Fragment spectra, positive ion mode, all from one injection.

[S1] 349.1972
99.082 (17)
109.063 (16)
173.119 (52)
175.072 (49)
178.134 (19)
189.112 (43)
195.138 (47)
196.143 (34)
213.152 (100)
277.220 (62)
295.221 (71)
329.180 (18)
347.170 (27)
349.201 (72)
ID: Tentative composition C20H29O5+. This scan alone may not settle the call. Much of the strong signal is not assigned to this ion. Observed at 249 s.

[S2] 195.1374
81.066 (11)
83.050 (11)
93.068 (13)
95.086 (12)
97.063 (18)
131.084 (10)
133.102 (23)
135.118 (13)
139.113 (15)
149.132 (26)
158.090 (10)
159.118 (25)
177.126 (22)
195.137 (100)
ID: Composition C12H19O2+; not identified further. This scan alone may not settle the call. Observed at 250 s.

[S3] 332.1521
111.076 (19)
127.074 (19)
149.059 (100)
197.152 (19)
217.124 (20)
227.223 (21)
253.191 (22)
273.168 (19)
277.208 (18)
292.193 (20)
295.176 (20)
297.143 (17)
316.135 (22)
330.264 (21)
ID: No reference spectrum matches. Candidate ion formulas, none certain: C15H26NO5S+ (40% of fragment height). Observed at 262 s.

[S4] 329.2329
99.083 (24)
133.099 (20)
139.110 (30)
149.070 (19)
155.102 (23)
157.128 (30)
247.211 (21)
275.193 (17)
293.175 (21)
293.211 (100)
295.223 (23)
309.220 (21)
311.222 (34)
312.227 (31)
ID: Tentative composition C18H33O5+. Much of the strong signal is not assigned to this ion. Observed at 266 s.

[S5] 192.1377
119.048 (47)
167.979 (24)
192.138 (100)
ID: Composition C12H18NO+; not identified further. This scan alone may not settle the call. Observed at 255 s.
Assigned peaks: 192.138 = C12H18NO+ precursor; 119.048 = C8H7O+ (C4H11N lost)

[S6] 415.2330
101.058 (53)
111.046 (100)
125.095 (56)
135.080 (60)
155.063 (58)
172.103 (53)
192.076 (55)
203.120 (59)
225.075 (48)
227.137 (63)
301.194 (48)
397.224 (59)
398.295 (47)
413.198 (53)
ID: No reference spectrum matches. No formula scored well. Losses from the precursor: H2O to 397.224. Observed at 258 s.

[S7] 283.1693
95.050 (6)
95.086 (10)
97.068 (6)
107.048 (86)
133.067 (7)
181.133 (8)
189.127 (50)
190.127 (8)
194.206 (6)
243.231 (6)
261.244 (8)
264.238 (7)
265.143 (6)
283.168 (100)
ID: Ion C19H23O2+, likely [M+H]+ of C19H22O2; structure open. Observed at 260 s.
Assigned peaks: 283.168 = C19H23O2+ precursor; 189.127 = C13H17O+ (C6H6O lost); 107.048 = C7H7O+; 95.086 = C7H11+; 95.050 = C6H7O+
Candidates for C19H22O2 [M+H]+, with the chance of each: 4-[1-(4-hydroxyphenyl)-3-methylcyclohexyl]phenol, CC1CCCC(c2ccc(O)cc2)(c2ccc(O)cc2)C1, p=0.10; 4-[1-(4-hydroxyphenyl)-4-methylcyclohexyl]phenol, CC1CCC(c2ccc(O)cc2)(c2ccc(O)cc2)CC1, p=0.06; none of these, p=0.84

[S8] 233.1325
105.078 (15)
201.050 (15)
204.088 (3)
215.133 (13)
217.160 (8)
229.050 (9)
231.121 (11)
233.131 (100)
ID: Composition C18H17+; not identified further. This scan alone may not settle the call. Observed at 249 s.

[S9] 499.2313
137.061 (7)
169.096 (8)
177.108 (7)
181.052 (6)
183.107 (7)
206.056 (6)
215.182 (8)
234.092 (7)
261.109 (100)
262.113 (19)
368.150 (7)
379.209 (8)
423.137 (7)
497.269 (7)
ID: Tentative composition C26H36NaO8+. This scan alone may not settle the call. Observed at 249 s.
Assigned peaks: 261.109 = C13H18NaO4+; 137.061 = C8H9O2+

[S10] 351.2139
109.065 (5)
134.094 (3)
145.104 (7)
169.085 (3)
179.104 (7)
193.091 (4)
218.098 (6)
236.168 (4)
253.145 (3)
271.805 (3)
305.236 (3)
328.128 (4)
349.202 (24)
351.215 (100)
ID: Tentative composition C20H31O5+. This scan alone may not settle the call. Observed at 265 s.

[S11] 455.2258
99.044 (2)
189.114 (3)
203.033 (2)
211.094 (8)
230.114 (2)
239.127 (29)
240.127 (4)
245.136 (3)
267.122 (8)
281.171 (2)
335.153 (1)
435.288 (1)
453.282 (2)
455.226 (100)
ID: Tentative composition C21H36NaO9+. Observed at 258 s.
Assigned peaks: 455.226 = C21H36NaO9+ precursor; 281.171 = C14H26NaO4+; 239.127 = C13H19O4+; 211.094 = C9H16NaO4+; 99.044 = C5H7O2+

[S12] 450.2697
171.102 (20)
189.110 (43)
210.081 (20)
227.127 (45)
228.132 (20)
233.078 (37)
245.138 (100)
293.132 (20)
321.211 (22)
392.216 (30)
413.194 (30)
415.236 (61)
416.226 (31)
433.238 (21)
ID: Composition C21H40NO9+; not identified further. This scan alone may not settle the call. Observed at 258 s.

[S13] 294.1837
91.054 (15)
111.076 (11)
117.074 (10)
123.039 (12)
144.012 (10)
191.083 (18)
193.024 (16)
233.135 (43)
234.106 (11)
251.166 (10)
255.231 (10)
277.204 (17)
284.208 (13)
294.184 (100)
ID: Tentative composition C20H24NO+. Much of the strong signal is not assigned to this ion. Observed at 254 s.

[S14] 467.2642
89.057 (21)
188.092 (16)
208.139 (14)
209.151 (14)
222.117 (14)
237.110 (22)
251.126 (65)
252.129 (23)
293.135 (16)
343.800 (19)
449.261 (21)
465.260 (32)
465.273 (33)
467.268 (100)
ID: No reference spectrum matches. No formula scored well. Observed at 244 s.

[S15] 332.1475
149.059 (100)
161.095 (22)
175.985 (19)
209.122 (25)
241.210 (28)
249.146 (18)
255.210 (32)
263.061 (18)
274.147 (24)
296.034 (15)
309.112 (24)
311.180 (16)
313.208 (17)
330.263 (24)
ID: Tentative composition C18H22NO5+. This scan alone may not settle the call. Observed at 264 s.

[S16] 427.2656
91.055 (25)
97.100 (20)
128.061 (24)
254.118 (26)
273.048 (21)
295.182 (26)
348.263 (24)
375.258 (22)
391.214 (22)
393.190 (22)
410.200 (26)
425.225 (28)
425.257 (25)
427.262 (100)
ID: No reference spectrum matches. No formula scored well. Small ions: 91.055 C7H7+. Possible markers: 91.055 (benzyl or tropylium). Observed at 241 s.

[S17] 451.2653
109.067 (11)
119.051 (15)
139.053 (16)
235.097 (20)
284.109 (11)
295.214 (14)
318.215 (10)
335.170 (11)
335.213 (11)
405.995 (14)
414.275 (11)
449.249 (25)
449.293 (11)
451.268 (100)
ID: Tentative composition C23H40NaO7+. This spectrum alone may not be enough to confirm it. Observed at 252 s.

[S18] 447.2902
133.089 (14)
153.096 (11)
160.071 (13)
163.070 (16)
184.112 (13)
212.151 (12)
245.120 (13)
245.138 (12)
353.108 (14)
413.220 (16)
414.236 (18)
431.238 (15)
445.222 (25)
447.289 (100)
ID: Tentative composition C21H44NaO8+. Another ion of the same compound would help confirm this. Observed at 245 s.

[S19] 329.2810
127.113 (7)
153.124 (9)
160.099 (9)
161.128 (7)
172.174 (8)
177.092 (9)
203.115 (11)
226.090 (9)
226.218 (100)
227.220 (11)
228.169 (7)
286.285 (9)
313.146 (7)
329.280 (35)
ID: Ion C18H37N2O3+, likely [M+H]+ of C18H36N2O3; structure open. This scan alone may not settle the call. Observed at 261 s.
Assigned peaks: 329.280 = C18H37N2O3+ precursor; 226.218 = C14H28NO+; 177.092 = C11H13O2+; 161.128 = C7H17N2O2+; 127.113 = C8H15O+

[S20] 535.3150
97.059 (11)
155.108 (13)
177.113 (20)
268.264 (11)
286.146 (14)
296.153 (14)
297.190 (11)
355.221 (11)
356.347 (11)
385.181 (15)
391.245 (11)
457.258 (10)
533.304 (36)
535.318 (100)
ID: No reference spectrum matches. No formula scored well. Small ions: 155.108 C9H15O2+. Observed at 259 s.

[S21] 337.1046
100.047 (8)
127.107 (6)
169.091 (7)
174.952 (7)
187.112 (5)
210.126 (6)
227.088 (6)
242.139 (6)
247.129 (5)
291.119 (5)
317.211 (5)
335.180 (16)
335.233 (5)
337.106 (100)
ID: Tentative composition C18H18NaO5+. Another ion of the same compound would help confirm this. Observed at 242 s.

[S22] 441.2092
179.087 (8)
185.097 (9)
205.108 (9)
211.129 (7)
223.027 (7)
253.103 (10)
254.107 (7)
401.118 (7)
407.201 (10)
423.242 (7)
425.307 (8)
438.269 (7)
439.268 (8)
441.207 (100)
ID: Tentative composition C20H34NaO9+. Another ion of the same compound would help confirm this. Observed at 245 s.

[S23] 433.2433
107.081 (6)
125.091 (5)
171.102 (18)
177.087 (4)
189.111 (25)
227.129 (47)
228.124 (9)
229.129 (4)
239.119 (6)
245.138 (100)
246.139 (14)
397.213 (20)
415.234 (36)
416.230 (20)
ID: Tentative composition C21H37O9+. Observed at 258 s.
Assigned peaks: 415.234 = C21H35O8+ (H2O lost); 245.138 = C12H21O5+; 227.129 = C12H19O4+; 189.111 = C9H17O4+; 171.102 = C9H15O3+

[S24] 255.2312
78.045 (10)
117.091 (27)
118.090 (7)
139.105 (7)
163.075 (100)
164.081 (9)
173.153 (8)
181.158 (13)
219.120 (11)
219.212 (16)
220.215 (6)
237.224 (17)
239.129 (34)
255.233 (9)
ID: Tentative composition C16H31O2+. Much of the strong signal is not assigned to this ion. Observed at 248 s.

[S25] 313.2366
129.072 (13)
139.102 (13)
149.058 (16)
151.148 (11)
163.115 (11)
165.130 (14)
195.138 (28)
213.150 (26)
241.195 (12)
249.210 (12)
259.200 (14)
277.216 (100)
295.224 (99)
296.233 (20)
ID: Ion C18H33O4+, likely [M+H]+ of C18H32O4; structure open. Observed at 250 s.
Assigned peaks: 295.224 = C18H31O3+ (H2O lost); 277.216 = C18H29O2+ (2 H2O lost); 241.195 = C18H25+ (H8O4 lost); 213.150 = C12H21O3+; 195.138 = C12H19O2+; 151.148 = C11H19+; 149.058 = C9H9O2+

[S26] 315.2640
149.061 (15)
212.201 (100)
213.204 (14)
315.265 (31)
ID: [M+H]+ of C17H34N2O3; best candidate, uncertain: 2-[3-(decanoylamino)propyl-dimethylazaniumyl]acetate, CCCCCCCCCC(=O)NCCC[N+](C)(C)CC(=O)[O-]. Observed at 242 s.
Assigned peaks: 315.265 = C17H35N2O3+ precursor; 212.201 = C13H26NO+; 149.061 = C9H9O2+
Candidates for C17H34N2O3 [M+H]+, with the chance of each: 2-[3-(decanoylamino)propyl-dimethylazaniumyl]acetate, CCCCCCCCCC(=O)NCCC[N+](C)(C)CC(=O)[O-], p=0.53; none of these, p=0.47

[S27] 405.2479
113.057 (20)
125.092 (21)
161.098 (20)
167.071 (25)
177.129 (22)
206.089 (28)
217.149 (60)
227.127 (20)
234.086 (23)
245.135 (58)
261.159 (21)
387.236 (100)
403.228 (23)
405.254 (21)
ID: Composition C20H37O8+; not identified further. This scan alone may not settle the call. Much of the strong signal is not assigned to this ion. Observed at 249 s.

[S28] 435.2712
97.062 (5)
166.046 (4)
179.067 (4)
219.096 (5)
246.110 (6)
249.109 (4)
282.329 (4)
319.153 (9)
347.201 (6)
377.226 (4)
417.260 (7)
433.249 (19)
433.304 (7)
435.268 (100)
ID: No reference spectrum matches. No formula scored well. Losses from the precursor: H2O to 417.260. Observed at 246 s.

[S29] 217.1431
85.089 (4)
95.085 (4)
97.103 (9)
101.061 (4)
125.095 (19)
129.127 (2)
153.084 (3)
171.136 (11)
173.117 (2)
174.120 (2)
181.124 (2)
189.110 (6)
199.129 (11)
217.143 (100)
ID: Composition C11H21O4+; not identified further. This scan alone may not settle the call. Observed at 258 s.

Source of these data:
Sample origin: Homo sapiens
Instrument: maXis
Preparation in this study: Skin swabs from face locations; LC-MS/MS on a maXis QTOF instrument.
Material: facial skin swab
Treatment: Colgate facial cleanser
Time: day 1, 8 hours after first use
Data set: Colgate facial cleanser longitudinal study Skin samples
Tags: Facial cleanser, skin, temporal
